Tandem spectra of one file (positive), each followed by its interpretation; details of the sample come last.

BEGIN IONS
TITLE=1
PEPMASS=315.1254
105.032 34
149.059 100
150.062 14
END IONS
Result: Likely Diethylene glycol dibenzoate, O=C(OCCOCCOC(=O)c1ccccc1)c1ccccc1 (C18H18O5, [M+H]+). It comes off at 2 s.
Annotated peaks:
- m/z 149.059 C9H9O2+
- m/z 105.032 C7H5O+ benzoyl
Chance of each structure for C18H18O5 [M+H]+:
- 0.89 Diethylene glycol dibenzoate, O=C(OCCOCCOC(=O)c1ccccc1)c1ccccc1
- 0.11 other

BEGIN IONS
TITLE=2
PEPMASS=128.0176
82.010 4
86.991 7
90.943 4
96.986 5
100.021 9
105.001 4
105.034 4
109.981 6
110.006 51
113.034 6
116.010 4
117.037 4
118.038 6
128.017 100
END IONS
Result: Tentatively Pyrithione, On1ccccc1=S (C5H5NOS, [M+H]+). Class: Pyridines and derivatives. This scan alone may not settle the call. It comes off at 11 s.
Annotated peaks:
- m/z 128.017 C5H6NOS+ precursor
- m/z 110.006 C5H4NS+
- m/z 100.021 C4H6NS+
Chance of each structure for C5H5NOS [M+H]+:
- 0.62 Pyrithione, On1ccccc1=S
- 0.38 other

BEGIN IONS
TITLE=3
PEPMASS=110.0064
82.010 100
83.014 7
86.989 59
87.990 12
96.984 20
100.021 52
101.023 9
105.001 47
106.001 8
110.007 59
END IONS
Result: Ion formula C5H4NS+; adduct and structure open. This ion alone may not settle the call. Much of the strong signal is not assigned to this ion. It comes off at 12 s.

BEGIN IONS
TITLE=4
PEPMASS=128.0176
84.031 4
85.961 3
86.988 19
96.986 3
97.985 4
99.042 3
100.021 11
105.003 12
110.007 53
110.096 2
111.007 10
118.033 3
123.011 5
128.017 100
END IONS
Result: Ion formula C5H6NOS+; adduct and structure open. Class: Pyridines and derivatives. This scan alone may not settle the call. It comes off at 13 s.
Annotated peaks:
- m/z 128.017 C5H6NOS+ precursor
- m/z 110.007 C5H4NS+
- m/z 100.021 C4H6NS+
- m/z 86.988 C3H3OS+

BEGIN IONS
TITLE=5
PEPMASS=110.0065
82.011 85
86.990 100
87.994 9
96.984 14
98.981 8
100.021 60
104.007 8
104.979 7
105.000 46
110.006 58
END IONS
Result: Best ion formula, uncertain: C5H4NS+. This ion alone may not settle the call. Much of the strong signal is not assigned to this ion. It comes off at 13 s.

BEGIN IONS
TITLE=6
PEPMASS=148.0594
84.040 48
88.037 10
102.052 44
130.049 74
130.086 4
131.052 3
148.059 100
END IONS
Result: Ion formula C5H10NO4+; adduct and structure open. This scan alone may not settle the call. It comes off at 16 s.

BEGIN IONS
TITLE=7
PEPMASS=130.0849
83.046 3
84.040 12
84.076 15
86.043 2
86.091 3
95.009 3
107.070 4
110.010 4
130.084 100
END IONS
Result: Best ion formula, uncertain: C6H12NO2+. This scan alone may not settle the call. It comes off at 16 s.

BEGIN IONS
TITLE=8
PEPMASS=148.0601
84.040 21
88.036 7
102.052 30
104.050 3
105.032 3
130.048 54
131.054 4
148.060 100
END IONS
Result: Ion formula C5H10NO4+; adduct and structure open. This scan alone may not settle the call. It comes off at 17 s.

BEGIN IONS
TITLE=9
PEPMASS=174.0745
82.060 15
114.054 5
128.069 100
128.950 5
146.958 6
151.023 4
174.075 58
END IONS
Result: Likely formula C7H11NO4 ([M+H]+, ion C7H12NO4+). This scan alone may not settle the call. It comes off at 18 s.
Annotated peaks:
- m/z 174.075 C7H12NO4+ precursor
- m/z 128.069 C6H10NO2+
- m/z 114.054 C5H8NO2+
Chance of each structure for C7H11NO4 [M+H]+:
- 0.28 ACPD, NC1(C(=O)O)CCC(C(=O)O)C1
- 0.72 other

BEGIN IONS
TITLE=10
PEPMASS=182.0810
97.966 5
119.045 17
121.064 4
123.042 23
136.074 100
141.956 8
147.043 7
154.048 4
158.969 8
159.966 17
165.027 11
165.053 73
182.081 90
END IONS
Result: C9H11NO3, seen as [M+H]+; assigned to Tyrosine, NC(Cc1ccc(O)cc1)C(=O)O. Class: Carboxylic acids and derivatives. This scan alone may not settle the call. It comes off at 20 s.
Annotated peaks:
- m/z 182.081 C9H12NO3+ precursor
- m/z 165.053 C9H9O3+
- m/z 154.048 C7H8NO3+
- m/z 147.043 C9H7O2+
- m/z 136.074 C8H10NO+ tyrosine immonium
- m/z 123.042 C7H7O2+
- m/z 121.064 C8H9O+
Chance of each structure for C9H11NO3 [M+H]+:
- 0.91 Tyrosine, NC(Cc1ccc(O)cc1)C(=O)O
- 0.09 other

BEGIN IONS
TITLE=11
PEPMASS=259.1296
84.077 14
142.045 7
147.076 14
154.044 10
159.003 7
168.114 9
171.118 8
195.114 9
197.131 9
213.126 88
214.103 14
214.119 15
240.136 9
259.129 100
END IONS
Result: Best ion formula, uncertain: C11H19N2O5+. This scan alone may not settle the call. It comes off at 21 s.

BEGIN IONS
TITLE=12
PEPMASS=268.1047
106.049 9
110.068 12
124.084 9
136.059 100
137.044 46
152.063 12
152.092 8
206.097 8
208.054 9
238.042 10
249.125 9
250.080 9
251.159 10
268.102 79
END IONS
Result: Tentatively Adenosine, Nc1ncnc2c1ncn2C1OC(CO)C(O)C1O or a related isomer (C10H13N5O4, [M+H]+). Class: Purine nucleosides. It comes off at 23 s.
Annotated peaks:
- m/z 268.102 C10H14N5O4+ precursor
- m/z 137.044 C5H5N4O+
- m/z 136.059 C4H10NO4+
- m/z 106.049 C3H8NO3+
Chance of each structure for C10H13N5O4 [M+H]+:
- 0.22 Adenosine, Nc1ncnc2c1ncn2C1OC(CO)C(O)C1O
- 0.05 2-(6-aminopurin-9-yl)-5-methoxyoxolane-3,4-diol, COC1OC(n2cnc3c(N)ncnc32)C(O)C1O
- 0.73 other

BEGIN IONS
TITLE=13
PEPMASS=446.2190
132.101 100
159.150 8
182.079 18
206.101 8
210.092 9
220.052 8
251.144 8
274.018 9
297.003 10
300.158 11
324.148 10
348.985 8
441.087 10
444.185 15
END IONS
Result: Losses from the precursor: C6H10O4 to 300.158. Fragments with one fitting formula: 159.150 C8H19N2O+. It comes off at 23 s.

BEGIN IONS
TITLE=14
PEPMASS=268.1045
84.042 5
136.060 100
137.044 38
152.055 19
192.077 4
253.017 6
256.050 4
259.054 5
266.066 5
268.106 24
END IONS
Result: Likely Adenosine, Nc1ncnc2c1ncn2C1OC(CO)C(O)C1O (C10H13N5O4, [M+H]+). Class: Purine nucleosides. It comes off at 24 s.
Annotated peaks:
- m/z 268.106 C10H14N5O4+ precursor
- m/z 192.077 C9H10N3O2+
- m/z 152.055 C5H6N5O+
- m/z 137.044 C5H5N4O+
Chance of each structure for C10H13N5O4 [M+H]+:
- 0.74 Adenosine, Nc1ncnc2c1ncn2C1OC(CO)C(O)C1O
- 0.26 other

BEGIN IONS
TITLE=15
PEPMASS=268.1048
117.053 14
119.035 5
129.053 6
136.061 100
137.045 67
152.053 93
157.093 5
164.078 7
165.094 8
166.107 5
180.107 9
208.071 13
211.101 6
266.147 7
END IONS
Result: Likely formula C10H13N5O4 ([M+H]+, ion C10H14N5O4+). Class: Purine nucleosides. It comes off at 25 s.
Annotated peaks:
- m/z 208.071 C9H10N3O3+
- m/z 166.107 C7H12N5+
- m/z 137.045 C5H5N4O+
- m/z 136.061 C5H6N5+
- m/z 119.035 C5H3N4+
- m/z 117.053 C5H9O3+
Chance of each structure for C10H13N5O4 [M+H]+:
- 0.13 2'-Deoxyguanosine, N=c1nc(O)c2ncn(C3CC(O)C(CO)O3)c2[nH]1
- 0.07 Adenosine, Nc1ncnc2c1ncn2C1OC(CO)C(O)C1O
- 0.05 Nc1nc(=O)c2ncn(C3OC(CO)CC3O)c2[nH]1
- 0.03 Oxetanocin G, N=c1nc(O)c2ncn(C3OC(CO)C3CO)c2[nH]1
- 0.72 other

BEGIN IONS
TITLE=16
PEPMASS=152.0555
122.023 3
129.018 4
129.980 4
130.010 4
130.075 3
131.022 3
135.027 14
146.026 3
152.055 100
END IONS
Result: Formula candidates: C5H14NS2+, score 0.43. Losses from the precursor: NH3 to 135.027. It comes off at 25 s.

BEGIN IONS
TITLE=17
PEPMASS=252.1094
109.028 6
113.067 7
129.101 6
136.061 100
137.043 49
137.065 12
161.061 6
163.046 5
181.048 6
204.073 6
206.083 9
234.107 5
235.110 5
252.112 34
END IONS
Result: Likely formula C10H13N5O3 ([M+H]+, ion C10H14N5O3+). Class: Imidazopyrimidines. This scan alone may not settle the call. It comes off at 25 s.
Annotated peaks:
- m/z 136.061 C5H6N5+
- m/z 109.028 C6H5O2+
Chance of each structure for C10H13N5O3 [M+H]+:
- 0.12 cordycepin, Nc1ncnc2c1ncn2C1OC(CO)CC1O
- 0.04 5'-deoxyadenosine, CC1OC(n2cnc3c(N)ncnc32)C(O)C1O
- 0.03 Oxetanocin A, Nc1ncnc2c1ncn2C1OC(CO)C1CO
- 0.81 other

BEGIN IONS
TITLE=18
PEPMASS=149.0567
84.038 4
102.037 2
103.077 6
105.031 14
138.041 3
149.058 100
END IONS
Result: Best ion formula, uncertain: C7H10NaO2+. This scan alone may not settle the call. It comes off at 31 s.

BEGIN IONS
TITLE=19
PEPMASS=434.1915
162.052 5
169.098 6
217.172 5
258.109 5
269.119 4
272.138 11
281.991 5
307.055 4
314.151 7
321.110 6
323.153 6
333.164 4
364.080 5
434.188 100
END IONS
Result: Losses from the precursor: C6H10O5 to 272.138. It comes off at 32 s.

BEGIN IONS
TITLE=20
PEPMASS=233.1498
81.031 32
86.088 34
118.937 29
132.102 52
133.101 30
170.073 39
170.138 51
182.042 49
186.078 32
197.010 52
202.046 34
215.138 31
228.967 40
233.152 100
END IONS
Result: Ion formula C10H21N2O4+; adduct and structure open. This scan alone may not settle the call. It comes off at 44 s.

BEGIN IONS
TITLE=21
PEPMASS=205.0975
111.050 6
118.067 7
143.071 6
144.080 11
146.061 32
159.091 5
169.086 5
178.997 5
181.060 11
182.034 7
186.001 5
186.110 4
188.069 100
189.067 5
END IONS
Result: Likely Tryptophan, NC(Cc1c[nH]c2ccccc12)C(=O)O (C11H12N2O2, [M+H]+). Class: Indoles and derivatives. This scan alone may not settle the call. It comes off at 78 s.
Annotated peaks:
- m/z 188.069 C11H10NO2+
- m/z 159.091 C10H11N2+ tryptophan immonium
- m/z 144.080 C10H10N+
Chance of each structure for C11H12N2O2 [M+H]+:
- 0.72 Tryptophan, NC(Cc1c[nH]c2ccccc12)C(=O)O
- 0.28 other

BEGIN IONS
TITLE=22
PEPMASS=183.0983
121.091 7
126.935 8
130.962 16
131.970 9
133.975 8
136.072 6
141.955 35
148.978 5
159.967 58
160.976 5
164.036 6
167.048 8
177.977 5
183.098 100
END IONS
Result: Reads as inorganic or metal-containing ion. This scan alone may not settle the call. It comes off at 84 s.

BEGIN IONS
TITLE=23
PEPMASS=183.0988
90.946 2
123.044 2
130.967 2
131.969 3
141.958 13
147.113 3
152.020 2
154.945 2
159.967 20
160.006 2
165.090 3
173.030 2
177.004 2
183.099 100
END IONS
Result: Reads as inorganic or metal-containing ion. This scan alone may not settle the call. It comes off at 86 s.

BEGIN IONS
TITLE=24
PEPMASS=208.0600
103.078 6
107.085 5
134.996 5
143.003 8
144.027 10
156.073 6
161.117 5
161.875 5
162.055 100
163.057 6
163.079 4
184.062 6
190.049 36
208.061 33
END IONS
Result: Likely formula C10H9NO4 ([M+H]+, ion C10H10NO4+). This scan alone may not settle the call. It comes off at 126 s.
Annotated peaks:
- m/z 208.061 C10H10NO4+ precursor
- m/z 190.049 C10H8NO3+
- m/z 162.055 C9H8NO2+
- m/z 144.027 C5H6NO4+

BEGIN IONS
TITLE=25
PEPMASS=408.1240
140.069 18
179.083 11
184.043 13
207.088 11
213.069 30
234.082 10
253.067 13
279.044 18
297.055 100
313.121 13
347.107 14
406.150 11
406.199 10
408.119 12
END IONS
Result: Formula candidates: C14H22N3O11+, score 0.18; C18H22N3O6S+, score 0.11. It comes off at 136 s.

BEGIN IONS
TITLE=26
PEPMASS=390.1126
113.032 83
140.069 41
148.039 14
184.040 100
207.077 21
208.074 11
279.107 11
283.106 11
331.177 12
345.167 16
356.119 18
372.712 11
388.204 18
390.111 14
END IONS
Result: Tentatively cefprozil, CC=CC1=C(C(=O)O)N2C(=O)C(NC(=O)C(N)c3ccc(O)cc3)C2SC1 or a related isomer (C18H19N3O5S, [M+H]+). Class: Lactams. It comes off at 139 s.
Annotated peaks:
- m/z 390.111 C18H20N3O5S+ precursor
- m/z 356.119 C18H18N3O5+
- m/z 283.106 C16H15N2O3+
- m/z 148.039 C8H6NO2+
- m/z 140.069 C7H10NO2+
Chance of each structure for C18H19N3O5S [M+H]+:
- 0.56 cefprozil, CC=CC1=C(C(=O)O)N2C(=O)C(NC(=O)C(N)c3ccc(O)cc3)C2SC1
- 0.05 C=CCC1=C(C(=O)O)N2C(=O)C(NC(=O)C(N)c3ccc(O)cc3)C2SC1
- 0.05 CC=CC1=CSC2C(NC(=O)C(N)c3ccc(O)cc3)C(=O)N2C1C(=O)O
- 0.34 other

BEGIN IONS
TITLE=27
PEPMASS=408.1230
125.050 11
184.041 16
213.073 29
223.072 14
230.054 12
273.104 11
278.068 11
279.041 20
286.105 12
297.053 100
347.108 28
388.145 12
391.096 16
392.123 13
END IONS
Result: Best ion formula, uncertain: C18H22N3O6S+. This ion alone may not settle the call. It comes off at 142 s.
Annotated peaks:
- m/z 391.096 C18H19N2O6S+
- m/z 347.108 C17H19N2O4S+
- m/z 297.053 C12H13N2O5S+
- m/z 278.068 C10H16NO6S+
- m/z 230.054 C11H8N3O3+
- m/z 184.041 C8H10NO2S+

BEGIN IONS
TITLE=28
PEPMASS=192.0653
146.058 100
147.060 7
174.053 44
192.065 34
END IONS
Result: Likely (2-oxo-2,3-dihydro-1H-indol-3-yl)acetic acid, O=C(O)CC1C(O)=Nc2ccccc21 (C10H9NO3, [M+H]+). Class: Indoles and derivatives. It comes off at 143 s.
Annotated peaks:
- m/z 192.065 C10H10NO3+ precursor
- m/z 174.053 C10H8NO2+
- m/z 146.058 C9H8NO+
Chance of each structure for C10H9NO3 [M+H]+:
- 0.78 (2-oxo-2,3-dihydro-1H-indol-3-yl)acetic acid, O=C(O)CC1C(O)=Nc2ccccc21
- 0.03 4-hydroxy-1,2-dihydroquinoline-2-carboxylic acid, O=C(O)C1C=C(O)c2ccccc2N1
- 0.19 other

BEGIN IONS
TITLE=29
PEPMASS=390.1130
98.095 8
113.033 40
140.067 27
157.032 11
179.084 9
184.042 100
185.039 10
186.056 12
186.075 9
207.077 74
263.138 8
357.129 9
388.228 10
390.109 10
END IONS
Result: Likely cefprozil, CC=CC1=C(C(=O)O)N2C(=O)C(NC(=O)C(N)c3ccc(O)cc3)C2SC1 or a close isomer (C18H19N3O5S, [M+H]+). It comes off at 152 s.
Annotated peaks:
- m/z 390.109 C18H20N3O5S+ precursor
- m/z 186.075 C8H12NO4+
- m/z 186.056 C8H12NO2S+
- m/z 184.042 C8H10NO2S+
- m/z 157.032 C7H9O2S+
- m/z 113.033 C4H5N2O2+
- m/z 98.095 C6H12N+
Chance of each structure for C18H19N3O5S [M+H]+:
- 0.73 cefprozil, CC=CC1=C(C(=O)O)N2C(=O)C(NC(=O)C(N)c3ccc(O)cc3)C2SC1
- 0.11 CCC1OC(=O)C2=C1CSC(C1NC(=O)C(c3ccc(O)cc3)NC1=O)N2
- 0.07 CCC1OC(=O)C2=C1CSC1C(NC(=O)C(N)c3ccc(O)cc3)C(=O)N21
- 0.09 other

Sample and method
Organism: Homo sapiens
Mass spectrometer: maXis
Study design: Pilot drug metabolism study in healthy human volunteers who received drugs used for CYP phenotype measurement. Urine, fecal and skin samples were collected and analysed by LC-MS, with blood samples at timed points after dosing.
Sample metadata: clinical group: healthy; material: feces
Dataset: DrugMetabolism
